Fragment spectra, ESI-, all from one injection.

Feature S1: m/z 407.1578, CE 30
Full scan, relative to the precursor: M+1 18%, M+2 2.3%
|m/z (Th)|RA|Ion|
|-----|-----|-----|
|96.0090|11|C4H2NO2-|
|109.0168|71|C5H3NO2-•|
|127.0514|16|C5H7N2O2-|
|144.0779|49|C5H10N3O2-|
|147.0453|8|C9H7O2-|
|164.0719|18|C9H10NO2-|
|244.0616|46|C13H10NO4-|
|389.1468|100|C18H21N4O6- (loss of H2O)|
|390.1491|6||
|407.1524|12|precursor|
ID: [M-H]- of C18H24N4O7; a weak lead is Gln-Asp-Phe, NC(=O)CCC(N)C(=O)NC(CC(=O)O)C(=O)NC(Cc1ccccc1)C(=O)O or something close to it. Likely class: Polypeptides. Confidence 0.52. RT 295 s.
Possible structures for C18H24N4O7 [M-H]- (probability): Gln-Asp-Phe, NC(=O)CCC(N)C(=O)NC(CC(=O)O)C(=O)NC(Cc1ccccc1)C(=O)O, p=38%; not listed, p=62%

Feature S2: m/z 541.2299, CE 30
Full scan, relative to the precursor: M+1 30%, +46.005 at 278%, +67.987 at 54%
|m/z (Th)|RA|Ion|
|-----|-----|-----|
|71.0137|16|C3H3O2-|
|75.1068|11||
|89.0244|17|C3H5O3-|
|101.0241|14|C4H5O3-|
|128.0348|16||
|256.1223|11||
|390.0548|10||
|480.4412|12||
|497.2390|100|C25H37O10- (loss of CO2)|
|541.2261|22|precursor|
ID: Ion formula probably C26H37O12-. Confidence 0.55. RT 295 s.

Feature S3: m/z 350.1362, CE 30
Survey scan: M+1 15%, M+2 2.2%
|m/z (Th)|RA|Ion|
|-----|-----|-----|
|87.0562|26|C3H7N2O-|
|109.0168|33|C5H3NO2-•|
|127.0512|40|C5H7N2O2-|
|128.0350|55|C5H6NO3-|
|147.0451|24|C9H7O2-|
|164.0718|79|C9H10NO2-|
|185.0575|27|C7H9N2O4-|
|257.0941|38||
|332.1257|100|C16H18N3O5- (loss of H2O)|
|350.1357|83|precursor|
ID: [M-H]- of C16H21N3O6; a weak lead is Gly-Glu-Phe, NCC(=O)NC(CCC(=O)O)C(=O)NC(Cc1ccccc1)C(=O)O or something close to it. Likely class: Carboxylic acids and derivatives. Confidence 0.66. RT 299 s.
Possible structures for C16H21N3O6 [M-H]- (probability): Gly-Glu-Phe, NCC(=O)NC(CCC(=O)O)C(=O)NC(Cc1ccccc1)C(=O)O, p=66%; not listed, p=34%

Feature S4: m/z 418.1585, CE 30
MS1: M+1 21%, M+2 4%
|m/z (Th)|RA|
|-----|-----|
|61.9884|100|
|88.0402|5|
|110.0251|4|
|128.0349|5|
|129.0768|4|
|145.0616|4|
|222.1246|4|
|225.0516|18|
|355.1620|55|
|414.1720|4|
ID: Low-mass fragments fit 128.0349 C5H6NO3-. Formula: undetermined. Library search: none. RT 302 s.

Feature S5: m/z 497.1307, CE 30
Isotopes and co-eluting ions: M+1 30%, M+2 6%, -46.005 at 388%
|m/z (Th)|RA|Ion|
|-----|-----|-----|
|68.0206|92||
|68.0246|38||
|137.0243|37|C7H5O3-|
|141.0894|18||
|172.0452|19||
|210.1935|19||
|217.9101|21||
|225.8184|18||
|289.0724|100|C15H13O6-|
|451.1232|94|C21H23O11- (loss of CH2O2)|
ID: Ion formula probably C22H25O13-. Confidence 0.82. RT 307 s.

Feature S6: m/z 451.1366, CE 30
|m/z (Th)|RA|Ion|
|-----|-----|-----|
|109.0295|8|C6H5O2-|
|125.0244|10|C6H5O3-|
|132.0303|6|C4H6NO4-|
|137.0244|14|C7H5O3-|
|151.0401|5|C8H7O3-|
|173.0721|11|C10H9N2O-|
|203.0714|7|C12H11O3-|
|205.0507|7|C11H9O4-|
|245.0820|18|C14H13O4-|
|289.0720|100|C15H13O6-|
ID: Likely formula C20H24N2O10 ([M-H]-, ion C20H23N2O10-). A better scan would help confirm this. Confidence 0.79. The spectrum may be mixed. RT 307 s.
Possible structures for C20H24N2O10 [M-H]- (probability): O=C(O)CC(NC(=O)Cc1cn(C2OC(CO)C(O)C(O)C2O)c2ccccc12)C(=O)O (in silico), p=16%; not listed, p=84%

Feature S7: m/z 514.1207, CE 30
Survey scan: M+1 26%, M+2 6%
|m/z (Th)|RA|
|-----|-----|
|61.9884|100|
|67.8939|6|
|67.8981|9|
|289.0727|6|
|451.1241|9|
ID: Tentative formulas, best first: C21H24NO14- 0.88. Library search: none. RT 308 s.

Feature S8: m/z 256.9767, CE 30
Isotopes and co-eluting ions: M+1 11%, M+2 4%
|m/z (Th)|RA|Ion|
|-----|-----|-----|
|177.0193|100|C9H5O4- (loss of SO3)|
|256.9763|15|precursor|
ID: Likely formula C9H6O7S ([M-H]-, ion C9H5O7S-). Confidence 0.85. RT 312 s.
Possible structures for C9H6O7S [M-H]- (probability): (7-hydroxy-2-oxochromen-6-yl) hydrogen sulfate, O=c1ccc2cc(OS(=O)(=O)O)c(O)cc2o1, p=16%; not listed, p=84%

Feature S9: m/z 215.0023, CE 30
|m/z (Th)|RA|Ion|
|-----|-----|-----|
|86.0247|14||
|92.0506|8||
|116.0505|10||
|135.0452|100|C8H7O2- (loss of SO3)|
|136.0484|3||
|142.0662|4||
|171.0926|16||
ID: Ion formula probably C8H7O5S-. Confidence 0.55. The spectrum may be mixed. RT 316 s.
Possible structures for C8H8O5S [M-H]- (probability): 4-acetylphenyl hydrogen sulfate, CC(=O)c1ccc(OS(=O)(=O)O)cc1, p=8%; 3-acetylphenol sulfate, CC(=O)c1cccc(OS(=O)(=O)O)c1, p=4%; not listed, p=88%

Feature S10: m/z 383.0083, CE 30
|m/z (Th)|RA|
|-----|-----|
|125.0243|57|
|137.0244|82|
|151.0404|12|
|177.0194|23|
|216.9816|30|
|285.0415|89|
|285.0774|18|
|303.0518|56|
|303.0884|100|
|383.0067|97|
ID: Precursor loses SO3 to 303.0518. Low-mass fragments fit 125.0243 C6H5O3-. Formula: undetermined. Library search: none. The spectrum may be mixed. RT 317 s.

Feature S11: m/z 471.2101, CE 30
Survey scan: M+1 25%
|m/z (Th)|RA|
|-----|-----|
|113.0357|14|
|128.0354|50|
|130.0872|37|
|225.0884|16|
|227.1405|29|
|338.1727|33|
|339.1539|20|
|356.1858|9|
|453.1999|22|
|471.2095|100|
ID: Precursor loses H2O to 453.1999. Tentative formulas, best first: C20H31N4O9- 0.51. The first would be C20H32N4O9 as [M-H]-. Assuming C20H31N4O9-: assigned ions: 453.1999 C20H29N4O8-, 338.1727 C16H24N3O5-, 227.1405 C11H19N2O3-, 225.0884 C10H13N2O4-, 130.0872 C6H12NO2-, 128.0354 C5H6NO3-, 113.0357 C4H5N2O2-. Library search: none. RT 318 s.

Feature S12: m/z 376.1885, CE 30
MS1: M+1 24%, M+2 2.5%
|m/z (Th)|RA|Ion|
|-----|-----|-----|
|109.0166|5|C5H3NO2-•|
|113.0357|5|C4H5N2O2-|
|116.0717|24|C5H10NO2-|
|153.0669|3|C7H9N2O2-|
|169.1348|30|C9H17N2O-|
|213.1249|15|C10H17N2O3-|
|226.1566|19|C11H20N3O2-|
|244.0614|4|C13H10NO4-|
|270.1454|3|C12H20N3O4-|
|376.1884|100|precursor|
ID: Ion formula probably C19H26N3O5-. Confidence 0.75. RT 319 s.
Possible structures for C19H27N3O5 [M-H]- (probability): Tyr-Pro-Val, CC(C)C(NC(=O)C1CCCN1C(=O)C(N)Cc1ccc(O)cc1)C(=O)O, p=16%; Pro-Tyr-Val, CC(C)C(NC(=O)C(Cc1ccc(O)cc1)NC(=O)C1CCCN1)C(=O)O, p=7%; CCCC(NC(=O)C1CCCN1C(=O)C(N)Cc1ccc(O)cc1)C(=O)O (in silico), p=3%; not listed, p=74%

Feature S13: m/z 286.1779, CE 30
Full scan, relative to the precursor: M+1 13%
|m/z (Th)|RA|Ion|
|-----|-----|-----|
|73.0406|5|C2H5N2O-|
|116.0718|63|C5H10NO2-|
|117.0750|3||
|130.0876|11|C6H12NO2-|
|139.0879|2||
|141.1036|4|C7H13N2O-|
|169.0986|17|C8H13N2O2-|
|185.1658|31|C10H21N2O-|
|242.1879|16|C12H24N3O2- (loss of CO2)|
|286.1776|100|precursor|
ID: Ion formula C13H24N3O4-; adduct and structure open. A better scan would help confirm this. Confidence 0.96. RT 321 s.

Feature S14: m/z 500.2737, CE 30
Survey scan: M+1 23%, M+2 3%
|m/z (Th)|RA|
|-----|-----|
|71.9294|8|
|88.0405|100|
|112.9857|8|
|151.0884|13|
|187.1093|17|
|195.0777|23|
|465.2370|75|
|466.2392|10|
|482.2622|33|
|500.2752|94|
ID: Precursor loses H2O to 482.2622, H2O + NH3 to 465.2370. Low-mass fragments fit 88.0405 C3H6NO2-. Formula: undetermined. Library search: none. RT 332 s.

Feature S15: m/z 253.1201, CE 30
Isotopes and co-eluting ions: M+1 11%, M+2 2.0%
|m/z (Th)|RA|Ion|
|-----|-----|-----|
|93.0343|3|C6H5O-|
|124.0400|15|C6H6NO2-|
|128.0718|3|C6H10NO2-|
|137.0243|22|C7H5O3-|
|211.0890|3||
|211.1090|77|C10H15N2O3- (loss of C2H2O)|
|212.1118|3||
|253.1196|100|precursor|
ID: Ion formula probably C12H17N2O4-. Confidence 0.71. RT 336 s.

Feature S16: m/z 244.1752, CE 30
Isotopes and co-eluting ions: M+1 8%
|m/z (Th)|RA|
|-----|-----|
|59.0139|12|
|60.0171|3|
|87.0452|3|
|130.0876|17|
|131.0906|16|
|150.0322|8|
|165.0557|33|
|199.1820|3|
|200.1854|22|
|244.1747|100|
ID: Ion formula C12H23N2O3-; adduct and structure open. The selected precursor is its M+1 isotope peak. RT 339 s.

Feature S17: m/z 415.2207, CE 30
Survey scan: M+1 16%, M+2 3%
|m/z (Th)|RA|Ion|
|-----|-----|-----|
|68.0260|10||
|74.0246|7|C2H4NO2-|
|127.0514|34|C5H7N2O2-|
|130.0874|33|C6H12NO2-|
|145.0620|32|C5H9N2O3-|
|229.1547|9||
|242.1865|7|C12H24N3O2-|
|371.2280|9||
|397.2097|53|C18H29N4O6- (loss of H2O)|
|415.2177|100|precursor|
ID: Ion formula probably C18H31N4O7-. Confidence 0.70. RT 346 s.

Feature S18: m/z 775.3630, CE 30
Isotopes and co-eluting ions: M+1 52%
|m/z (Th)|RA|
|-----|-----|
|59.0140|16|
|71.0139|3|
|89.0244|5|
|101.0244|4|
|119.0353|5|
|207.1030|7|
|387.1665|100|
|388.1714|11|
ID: Low-mass fragments fit 89.0244 C3H5O3-, 59.0140 C2H3O2-. Formula: undetermined. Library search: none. RT 351 s.

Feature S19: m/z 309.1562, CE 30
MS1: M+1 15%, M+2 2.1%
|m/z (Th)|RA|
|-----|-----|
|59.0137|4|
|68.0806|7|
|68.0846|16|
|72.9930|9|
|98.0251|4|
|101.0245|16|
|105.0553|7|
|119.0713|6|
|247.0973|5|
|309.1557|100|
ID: Low-mass fragments fit 119.0713 C5H11O3-, 105.0553 C4H9O3-, 101.0245 C4H5O3-, 98.0251 C4H4NO2-, 72.9930 C2HO3-, 59.0137 C2H3O2-. Formula: undetermined. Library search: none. RT 351 s.

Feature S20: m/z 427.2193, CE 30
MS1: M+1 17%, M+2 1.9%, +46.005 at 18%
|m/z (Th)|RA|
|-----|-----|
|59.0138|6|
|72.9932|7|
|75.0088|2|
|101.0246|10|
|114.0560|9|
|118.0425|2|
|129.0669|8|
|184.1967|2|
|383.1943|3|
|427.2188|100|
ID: Low-mass fragments fit 129.0669 C5H9N2O2-, 114.0560 C5H8NO2-, 101.0246 C4H5O3-, 75.0088 C2H3O3-, 72.9932 C2HO3-, 59.0138 C2H3O2-. Formula: undetermined. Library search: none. RT 351 s.

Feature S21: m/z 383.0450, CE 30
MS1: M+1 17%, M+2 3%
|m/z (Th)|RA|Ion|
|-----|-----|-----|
|97.0295|4|C5H5O2-|
|101.0245|4|C4H5O3-|
|137.0245|34|C7H5O3-|
|151.0399|4|C8H7O3-|
|216.9814|12|C7H5O6S-|
|244.0742|4|C14H12O4-•|
|270.0535|4|C15H10O5-•|
|285.0770|8|C16H13O5- (loss of H2O4S)|
|303.0878|31|C16H15O6- (loss of SO3)|
|383.0446|100|precursor|
ID: [M-H]- of C16H16O9S; a weak lead is 3'-Methylepicatechin-4'-sulfate, COc1cc(C2Oc3cc(O)cc(O)c3CC2O)ccc1OS(=O)(=O)O or something close to it. Confidence 0.50. RT 352 s.

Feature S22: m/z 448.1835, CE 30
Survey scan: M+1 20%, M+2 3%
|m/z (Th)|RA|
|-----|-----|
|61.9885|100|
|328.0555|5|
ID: Tentative formulas, best first: C19H30NO11- 0.84. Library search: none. RT 355 s.

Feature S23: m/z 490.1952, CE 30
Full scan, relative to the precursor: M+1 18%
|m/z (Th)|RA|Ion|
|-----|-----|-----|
|73.0408|18|C2H5N2O-|
|96.0092|58|C4H2NO2-|
|110.0248|11|C5H4NO2-|
|114.0560|84|C5H8NO2-|
|170.0569|47|C6H8N3O3-|
|261.1262|10|C17H15N3-•|
|336.1375|10||
|398.1367|30|C20H20N3O6- (loss of C2H8N2O2)|
|472.1838|70|C22H26N5O7- (loss of H2O)|
|490.1947|100|precursor|
ID: Ion formula probably C22H28N5O8-. Confidence 0.65. RT 357 s.
Possible structures for C22H29N5O8 [M-H]- (probability): NCC(=O)NC(CC(=O)O)C(=O)NCC(=O)NC(Cc1ccccc1)C(=O)N1CCCC1C(=O)O, p=7%; NC(=O)CC(NC(=O)C(Cc1ccccc1)NC(=O)C(N)CC(=O)O)C(=O)N1CCCC1C(=O)O (in silico), p=4%; not listed, p=89%

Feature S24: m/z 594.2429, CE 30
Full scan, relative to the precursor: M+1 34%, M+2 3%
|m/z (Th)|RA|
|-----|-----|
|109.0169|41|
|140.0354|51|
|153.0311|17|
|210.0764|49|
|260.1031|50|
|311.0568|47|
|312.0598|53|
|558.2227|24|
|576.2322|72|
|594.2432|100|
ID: Precursor loses H2O to 576.2322. Low-mass fragments fit 153.0311 C6H5N2O3-, 140.0354 C6H6NO3-. Formula: undetermined. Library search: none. RT 357 s.

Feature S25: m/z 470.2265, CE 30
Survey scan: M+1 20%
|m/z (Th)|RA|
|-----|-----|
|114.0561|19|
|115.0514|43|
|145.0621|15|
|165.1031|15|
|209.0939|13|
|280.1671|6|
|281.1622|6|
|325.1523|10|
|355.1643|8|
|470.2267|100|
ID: Low-mass fragments fit 165.1031 C9H13N2O-, 145.0621 C5H9N2O3-, 115.0514 C4H7N2O2-, 114.0561 C5H8NO2-. Tentative formulas, best first: C18H37N3O9P- 0.43; C20H32N5O8- 0.27. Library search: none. RT 361 s.

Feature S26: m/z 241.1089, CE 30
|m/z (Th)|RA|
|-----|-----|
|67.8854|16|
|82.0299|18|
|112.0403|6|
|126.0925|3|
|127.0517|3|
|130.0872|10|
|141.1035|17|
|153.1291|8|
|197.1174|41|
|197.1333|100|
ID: Ion formula C12H17O5-; adduct and structure open. A better scan would help confirm this. The spectrum may be mixed. RT 361 s.

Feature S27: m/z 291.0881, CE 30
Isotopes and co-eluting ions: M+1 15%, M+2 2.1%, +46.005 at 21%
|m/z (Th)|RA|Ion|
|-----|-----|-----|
|109.0296|6|C6H5O2-|
|123.0452|38|C7H7O2-|
|125.0244|5|C6H5O3-|
|135.0452|15|C8H7O2-|
|137.0246|4|C7H5O3-|
|151.0402|9|C8H7O3-|
|167.0351|20|C8H7O4-|
|205.0872|7|C12H13O3- (loss of C3H2O3)|
|247.0979|15|C14H15O4- (loss of CO2)|
|291.0877|100|precursor|
ID: [M-H]- of C15H16O6; a weak lead is Oc1cc(O)c(CC(O)Cc2ccc(O)c(O)c2)c(O)c1 or something close to it. Confidence 0.51. RT 364 s.
Possible structures for C15H16O6 [M-H]- (probability): Oc1cc(O)c(CC(O)Cc2ccc(O)c(O)c2)c(O)c1, p=32%; OC1=CCC(C2Oc3cc(O)cc(O)c3CC2O)C=C1O, p=6%; Oc1cc(O)cc(CC(O)Cc2c(O)cc(O)cc2O)c1, p=3%; not listed, p=59%

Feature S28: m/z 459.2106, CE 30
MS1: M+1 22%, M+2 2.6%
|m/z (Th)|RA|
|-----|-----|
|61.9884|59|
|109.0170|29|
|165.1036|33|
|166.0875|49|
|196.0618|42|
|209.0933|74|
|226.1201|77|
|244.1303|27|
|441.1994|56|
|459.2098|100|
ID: Precursor loses H2O to 441.1994. Low-mass fragments fit 166.0875 C9H12NO2-, 165.1036 C9H13N2O-. Formula: undetermined. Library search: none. RT 364 s.

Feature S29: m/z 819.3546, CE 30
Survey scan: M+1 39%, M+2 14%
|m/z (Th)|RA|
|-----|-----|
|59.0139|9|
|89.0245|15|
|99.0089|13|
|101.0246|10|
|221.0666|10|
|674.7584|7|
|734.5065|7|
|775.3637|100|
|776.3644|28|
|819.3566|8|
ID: Precursor loses CO2 to 775.3637. Low-mass fragments fit 101.0246 C4H5O3-, 99.0089 C4H3O3-, 89.0245 C3H5O3-, 59.0139 C2H3O2-. Commonly read as 89.0245 (lactate), though other structures fit. Formula: undetermined. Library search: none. RT 365 s.

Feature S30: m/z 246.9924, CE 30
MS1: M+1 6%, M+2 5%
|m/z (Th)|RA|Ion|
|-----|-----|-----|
|123.0451|8|C7H7O2-|
|167.0351|100|C8H7O4- (loss of SO3)|
|246.9921|18|precursor|
ID: Likely vanillic acid sulfateacid lactone, COc1cc(C(=O)O)ccc1OS(=O)(=O)O or a close isomer (C8H8O7S, [M-H]-). Likely class: Benzene and substituted derivatives. Confidence 0.77. RT 366 s.
Possible structures for C8H8O7S [M-H]- (probability): vanillic acid sulfateacid lactone, COc1cc(C(=O)O)ccc1OS(=O)(=O)O, p=23%; 4-methoxy-3-(sulfooxy)benzoic acid, COc1ccc(C(=O)O)cc1OS(=O)(=O)O, p=10%; not listed, p=67%

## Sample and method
Acquired on: Thermo Scientific Q Exactive Plus
